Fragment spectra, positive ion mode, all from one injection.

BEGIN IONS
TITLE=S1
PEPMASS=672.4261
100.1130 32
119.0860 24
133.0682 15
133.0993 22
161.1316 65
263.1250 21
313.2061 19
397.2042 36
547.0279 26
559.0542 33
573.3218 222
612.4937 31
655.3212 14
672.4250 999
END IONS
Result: Fragments with one fitting formula: 119.0860 C9H11+, 100.1130 C6H14N+. No formula scored well. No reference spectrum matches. RT 3.1 min.

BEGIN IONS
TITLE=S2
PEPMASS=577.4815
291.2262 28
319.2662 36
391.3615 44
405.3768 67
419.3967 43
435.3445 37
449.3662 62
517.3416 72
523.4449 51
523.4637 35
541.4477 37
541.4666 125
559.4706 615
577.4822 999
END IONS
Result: Ion C36H65O5+, likely [M+H]+ of C36H64O5; structure open. This scan alone may not settle the call. Confidence 0.74. RT 3.1 min.
Annotated peaks: 435.3445 C27H47O4+ | 449.3662 C28H49O4+ | 559.4706 C36H63O4+ (loss of H2O) | 577.4822 precursor

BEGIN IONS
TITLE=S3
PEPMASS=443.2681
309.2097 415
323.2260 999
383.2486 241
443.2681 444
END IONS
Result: Mass differences fit C2H4O2 to 383.2486. Ranked ion formulas (unconfirmed): C20H43O8S+ (95% of fragment height). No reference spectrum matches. RT 3.1 min.

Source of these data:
Organism or sample type: Homo sapiens
Study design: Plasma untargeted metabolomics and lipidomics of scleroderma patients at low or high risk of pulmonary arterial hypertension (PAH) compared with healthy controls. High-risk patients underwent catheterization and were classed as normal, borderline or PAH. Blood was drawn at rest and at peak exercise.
Clinical group: scleroderma, high risk, borderline pulmonary pressures
Method: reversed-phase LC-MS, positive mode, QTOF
Treatment: peak exercise
Material: plasma
Data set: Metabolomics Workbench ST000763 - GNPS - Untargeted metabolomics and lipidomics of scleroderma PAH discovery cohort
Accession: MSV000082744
